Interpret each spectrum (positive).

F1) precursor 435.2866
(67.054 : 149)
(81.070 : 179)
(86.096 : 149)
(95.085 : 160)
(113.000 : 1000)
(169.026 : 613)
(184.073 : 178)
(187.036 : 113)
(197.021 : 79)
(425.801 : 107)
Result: Low-mass fragments fit 95.085 C7H11+, 86.096 C5H12N+, 81.070 C6H9+, 67.054 C5H7+. Retention time: 5.9 min.

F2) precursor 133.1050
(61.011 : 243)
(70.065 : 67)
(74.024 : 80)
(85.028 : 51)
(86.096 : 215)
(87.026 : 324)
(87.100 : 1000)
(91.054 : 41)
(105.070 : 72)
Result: The ion is C6H14NO2+. What was isolated is the M+1 isotope of that ion. Retention time: 5.9 min.

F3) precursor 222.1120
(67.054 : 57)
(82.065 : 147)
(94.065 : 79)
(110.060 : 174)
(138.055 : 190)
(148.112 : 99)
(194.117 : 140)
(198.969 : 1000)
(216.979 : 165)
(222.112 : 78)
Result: Best ion formula, uncertain: C12H16NO3+. Some main peaks are unassigned, so the spectrum may be mixed. Retention time: 7.1 min.

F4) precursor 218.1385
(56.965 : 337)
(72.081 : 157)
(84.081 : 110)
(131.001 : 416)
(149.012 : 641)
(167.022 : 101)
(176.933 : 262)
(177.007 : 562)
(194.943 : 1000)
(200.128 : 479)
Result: Best ion formula, uncertain: C10H20NO4+. This spectrum alone may not be enough to confirm it. Some main peaks are unassigned, so the spectrum may be mixed. Retention time: 6.8 min.

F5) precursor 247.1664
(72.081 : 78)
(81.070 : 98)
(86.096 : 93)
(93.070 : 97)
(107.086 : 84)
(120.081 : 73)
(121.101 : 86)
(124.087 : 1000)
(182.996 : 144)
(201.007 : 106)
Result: Best ion formula, uncertain: C12H19N6+. Retention time: 6.2 min.
Peak formulas, by exact mass: m/z 72.081 C4H10N+ (loss of C8H9N5); m/z 81.070 C6H9+ (loss of C6H10N6); m/z 86.096 C5H12N+ (loss of C7H7N5); m/z 93.070 C7H9+ (loss of C5H10N6); m/z 107.086 C8H11+ (loss of C4H8N6); m/z 120.081 C8H10N+ (loss of C4H9N5); m/z 124.087 C6H10N3+ (loss of C6H9N3)

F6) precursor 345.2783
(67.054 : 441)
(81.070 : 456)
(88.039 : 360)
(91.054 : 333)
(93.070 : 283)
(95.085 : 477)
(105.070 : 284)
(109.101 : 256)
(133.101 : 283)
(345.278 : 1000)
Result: Low-mass fragments fit 133.101 C10H13+, 109.101 C8H13+, 105.070 C8H9+, 95.085 C7H11+, 93.070 C7H9+, 91.054 C7H7+, 88.039 C3H6NO2+, 81.070 C6H9+, 67.054 C5H7+. Commonly read as 91.054 (benzyl or tropylium), though other structures fit. Retention time: 6.1 min.

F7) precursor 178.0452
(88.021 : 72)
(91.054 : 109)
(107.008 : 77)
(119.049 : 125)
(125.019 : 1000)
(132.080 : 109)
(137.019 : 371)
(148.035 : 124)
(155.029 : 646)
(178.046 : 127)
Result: Neutral losses: CH2O to 148.035. Retention time: 6.3 min.

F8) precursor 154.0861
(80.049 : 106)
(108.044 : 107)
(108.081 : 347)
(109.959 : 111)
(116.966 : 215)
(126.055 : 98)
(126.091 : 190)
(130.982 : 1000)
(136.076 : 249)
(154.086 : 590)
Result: The ion is C8H12NO2+. Retention time: 7.0 min.

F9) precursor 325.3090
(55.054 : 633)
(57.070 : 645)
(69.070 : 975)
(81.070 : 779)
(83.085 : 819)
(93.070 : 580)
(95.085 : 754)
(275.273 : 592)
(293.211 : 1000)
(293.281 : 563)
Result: Low-mass fragments fit 95.085 C7H11+, 93.070 C7H9+, 83.085 C6H11+, 81.070 C6H9+, 69.070 C5H9+, 57.070 C4H9+, 55.054 C4H7+. Retention time: 6.8 min.

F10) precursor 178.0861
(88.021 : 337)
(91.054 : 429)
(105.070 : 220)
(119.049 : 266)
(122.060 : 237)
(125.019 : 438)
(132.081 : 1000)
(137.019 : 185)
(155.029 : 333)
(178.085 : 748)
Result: Ion C10H12NO2+, likely [M+H]+ of C10H11NO2; structure open. Retention time: 5.9 min.
Peak formulas, by exact mass: m/z 91.054 C7H7+ (loss of C3H5NO2); m/z 105.070 C8H9+ (loss of C2H3NO2); m/z 119.049 C8H7O+ (loss of C2H5NO); m/z 122.060 C7H8NO+ (loss of C3H4O); m/z 132.081 C9H10N+ (loss of CH2O2); m/z 178.085 precursor

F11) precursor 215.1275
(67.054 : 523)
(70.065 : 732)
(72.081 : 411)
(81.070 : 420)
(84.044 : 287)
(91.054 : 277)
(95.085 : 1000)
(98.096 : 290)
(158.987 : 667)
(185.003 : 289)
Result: Low-mass fragments fit 98.096 C6H12N+, 95.085 C7H11+, 81.070 C6H9+, 72.081 C4H10N+, 70.065 C4H8N+, 67.054 C5H7+. Commonly read as 70.065 (proline immonium), though other structures fit. Retention time: 6.8 min.

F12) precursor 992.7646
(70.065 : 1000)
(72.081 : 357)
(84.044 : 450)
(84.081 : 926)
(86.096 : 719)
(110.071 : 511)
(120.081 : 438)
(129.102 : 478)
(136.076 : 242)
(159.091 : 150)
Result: Low-mass fragments fit 159.091 C10H11N2+, 136.076 C8H10NO+, 129.102 C6H13N2O+, 120.081 C8H10N+, 110.071 C5H8N3+, 86.096 C5H12N+, 84.081 C5H10N+, 84.044 C4H6NO+, 72.081 C4H10N+, 70.065 C4H8N+. Commonly read as 136.076 (tyrosine immonium), 120.081 (phenylalanine immonium), 110.071 (histidine immonium), though other structures fit. Retention time: 5.9 min.

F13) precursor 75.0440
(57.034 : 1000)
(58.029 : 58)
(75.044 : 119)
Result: Ion C3H7O2+, likely [M+H]+ of C3H6O2; structure open. Retention time: 6.7 min.
Peak formulas, by exact mass: m/z 57.034 C3H5O+ (loss of H2O); m/z 75.044 precursor
Structure candidates, most likely first: propionate, CCC(=O)O as [M+H]+ (16%); Reuterin, O=CCCO as [M+H]+ (13%); Hydroxyacetone, CC(=O)CO as [M+H]+ (11%); Glycerol, OCC(O)CO as [M+H-H2O]+ (5%); none of these (55%)

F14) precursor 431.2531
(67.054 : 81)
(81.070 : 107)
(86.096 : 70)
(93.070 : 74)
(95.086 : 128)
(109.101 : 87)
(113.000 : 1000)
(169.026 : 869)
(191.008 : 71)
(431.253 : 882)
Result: Low-mass fragments fit 109.101 C8H13+, 95.086 C7H11+, 93.070 C7H9+, 86.096 C5H12N+, 81.070 C6H9+, 67.054 C5H7+. Retention time: 5.9 min.

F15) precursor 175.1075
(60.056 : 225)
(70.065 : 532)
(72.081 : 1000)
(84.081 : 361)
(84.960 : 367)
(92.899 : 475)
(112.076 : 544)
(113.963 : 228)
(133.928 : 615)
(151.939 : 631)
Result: Ion C7H15N2O3+, likely [M+H]+ of C7H14N2O3; structure open. Retention time: 5.9 min.
Peak formulas, by exact mass: m/z 70.065 C4H8N+ (loss of C3H7NO3); m/z 72.081 C4H10N+ (loss of C3H5NO3); m/z 84.081 C5H10N+ (loss of C2H5NO3); m/z 112.076 C6H10NO+ (loss of CH5NO2)

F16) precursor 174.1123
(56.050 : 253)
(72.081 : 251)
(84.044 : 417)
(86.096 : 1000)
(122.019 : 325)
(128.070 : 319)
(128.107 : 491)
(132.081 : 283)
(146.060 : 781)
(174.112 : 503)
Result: Ion C8H16NO3+, likely [M+H]+ of C8H15NO3; structure open. Retention time: 6.1 min.

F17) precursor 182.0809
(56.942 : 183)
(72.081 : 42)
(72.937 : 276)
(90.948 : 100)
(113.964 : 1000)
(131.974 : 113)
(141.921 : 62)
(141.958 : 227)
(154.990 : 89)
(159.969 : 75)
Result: Best ion formula, uncertain: C9H12NO3+. Some main peaks are unassigned, so the spectrum may be mixed. Retention time: 6.1 min.

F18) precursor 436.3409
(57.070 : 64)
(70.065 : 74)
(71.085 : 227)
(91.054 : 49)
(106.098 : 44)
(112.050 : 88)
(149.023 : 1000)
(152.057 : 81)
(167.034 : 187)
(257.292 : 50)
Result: Ion C26H46NO4+, likely [M+NH4]+ of C26H42O4; structure open. Likely class: Benzene and substituted derivatives. Retention time: 6.2 min.
Peak formulas, by exact mass: m/z 57.070 C4H9+; m/z 71.085 C5H11+; m/z 91.054 C7H7+; m/z 149.023 C8H5O3+; m/z 167.034 C8H7O4+
Structure candidates for C26H42O4 [M+NH4]+, most likely first: Dinonyl phthalate, CCCCCCCCCOC(=O)c1ccccc1C(=O)OCCCCCCCCC (11%); Octyl decyl phthalate, CCCCCCCCCCOC(=O)c1ccccc1C(=O)OCCCCCCCC (5%); 1-O-heptyl 2-O-undecyl benzene-1,2-dicarboxylate, CCCCCCCCCCCOC(=O)c1ccccc1C(=O)OCCCCCCC (4%); bis(2-ethylheptyl) benzene-1,2-dicarboxylate, CCCCCC(CC)COC(=O)c1ccccc1C(=O)OCC(CC)CCCCC (3%); none of these (77%)

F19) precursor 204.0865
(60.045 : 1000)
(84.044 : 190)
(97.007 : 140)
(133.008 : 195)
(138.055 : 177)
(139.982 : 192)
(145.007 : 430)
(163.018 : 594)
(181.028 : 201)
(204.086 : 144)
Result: The ion is C8H14NO5+. Some main peaks are unassigned, so the spectrum may be mixed. Retention time: 6.4 min.

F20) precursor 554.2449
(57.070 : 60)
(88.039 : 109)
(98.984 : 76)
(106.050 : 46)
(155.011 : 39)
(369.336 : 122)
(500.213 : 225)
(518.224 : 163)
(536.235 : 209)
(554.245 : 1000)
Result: Neutral losses: H2O to 536.235, 2 H2O to 518.224, 3 H2O to 500.213. Low-mass fragments fit 106.050 C3H8NO3+, 88.039 C3H6NO2+, 57.070 C4H9+. Ranked ion formulas (unconfirmed): C24H46NO7P2S+ (97% of fragment height). Retention time: 5.9 min.

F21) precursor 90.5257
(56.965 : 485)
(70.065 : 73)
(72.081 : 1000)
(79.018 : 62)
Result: Unassigned. Retention time: 7.2 min.

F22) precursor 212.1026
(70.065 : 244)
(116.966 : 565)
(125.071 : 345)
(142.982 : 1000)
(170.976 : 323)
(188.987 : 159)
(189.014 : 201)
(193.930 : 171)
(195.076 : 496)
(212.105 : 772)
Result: Neutral losses: NH3 to 195.076. Low-mass fragments fit 125.071 C6H9N2O+, 70.065 C4H8N+. Commonly read as 70.065 (proline immonium), though other structures fit. Retention time: 7.1 min.

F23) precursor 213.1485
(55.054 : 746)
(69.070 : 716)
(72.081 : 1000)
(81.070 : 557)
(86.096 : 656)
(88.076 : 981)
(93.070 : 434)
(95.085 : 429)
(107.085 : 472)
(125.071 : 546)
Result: Low-mass fragments fit 107.085 C8H11+, 95.085 C7H11+, 93.070 C7H9+, 81.070 C6H9+, 69.070 C5H9+, 55.054 C4H7+. Retention time: 6.8 min.

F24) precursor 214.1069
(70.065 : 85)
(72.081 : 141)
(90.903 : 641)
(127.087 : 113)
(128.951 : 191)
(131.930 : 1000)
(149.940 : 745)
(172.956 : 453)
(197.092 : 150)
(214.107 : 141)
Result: Best ion formula, uncertain: C10H16NO4+. Some main peaks are unassigned, so the spectrum may be mixed. Retention time: 6.0 min.

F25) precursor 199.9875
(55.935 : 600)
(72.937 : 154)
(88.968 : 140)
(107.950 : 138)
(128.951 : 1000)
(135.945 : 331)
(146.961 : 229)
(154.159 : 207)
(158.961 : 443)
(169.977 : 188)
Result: Likely inorganic or metal-containing ion. Retention time: 6.0 min.

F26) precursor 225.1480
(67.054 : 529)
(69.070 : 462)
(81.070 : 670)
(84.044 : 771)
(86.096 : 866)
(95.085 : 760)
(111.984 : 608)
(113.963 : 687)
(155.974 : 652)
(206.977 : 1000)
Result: Low-mass fragments fit 95.085 C7H11+, 86.096 C5H12N+, 81.070 C6H9+, 69.070 C5H9+, 67.054 C5H7+. Commonly read as 86.096 (leucine or isoleucine immonium), though other structures fit. Retention time: 6.5 min.

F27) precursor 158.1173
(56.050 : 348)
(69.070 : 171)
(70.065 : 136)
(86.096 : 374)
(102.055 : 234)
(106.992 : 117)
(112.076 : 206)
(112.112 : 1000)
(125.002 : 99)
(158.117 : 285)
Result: Ion C8H16NO2+, likely [M+H]+ of C8H15NO2; structure open. Retention time: 6.0 min.
Peak formulas, by exact mass: m/z 56.050 C3H6N+ (loss of C5H10O2); m/z 69.070 C5H9+ (loss of C3H7NO2); m/z 70.065 C4H8N+ (loss of C4H8O2); m/z 86.096 C5H12N+ (loss of C3H4O2); m/z 102.055 C4H8NO2+ (loss of C4H8); m/z 112.076 C6H10NO+ (loss of C2H6O); m/z 112.112 C7H14N+ (loss of CH2O2); m/z 158.117 precursor
Structure candidates for C8H15NO2 [M+H]+, most likely first: 2-(ethenylamino)-4-methylpentanoic acid, C=CNC(CC(C)C)C(=O)O (13%); 2-methyl-4-(2-methylpropyl)-1,3-oxazolidin-5-one, CC(C)CC1NC(C)OC1=O (4%); none of these (83%)

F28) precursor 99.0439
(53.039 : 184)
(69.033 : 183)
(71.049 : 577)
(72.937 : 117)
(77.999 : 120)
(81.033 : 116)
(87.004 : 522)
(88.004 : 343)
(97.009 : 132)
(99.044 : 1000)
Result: Best ion formula, uncertain: C5H7O2+. Retention time: 7.3 min.

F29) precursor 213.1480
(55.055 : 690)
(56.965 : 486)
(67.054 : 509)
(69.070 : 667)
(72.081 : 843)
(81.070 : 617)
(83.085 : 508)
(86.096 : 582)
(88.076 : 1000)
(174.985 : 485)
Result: Low-mass fragments fit 83.085 C6H11+, 81.070 C6H9+, 69.070 C5H9+, 67.054 C5H7+, 55.055 C4H7+. Retention time: 7.5 min.

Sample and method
Organism: Mus musculus
Instrument: Q Exactive
Sample: material: stomach tissue; stomach position: left; method: C8 reverse phase, positive ESI, Q Exactive Plus, ddMS2; time: 89 days; health: Chagas disease (infected)
Study: Mice GIMap Stomach Positive
MassIVE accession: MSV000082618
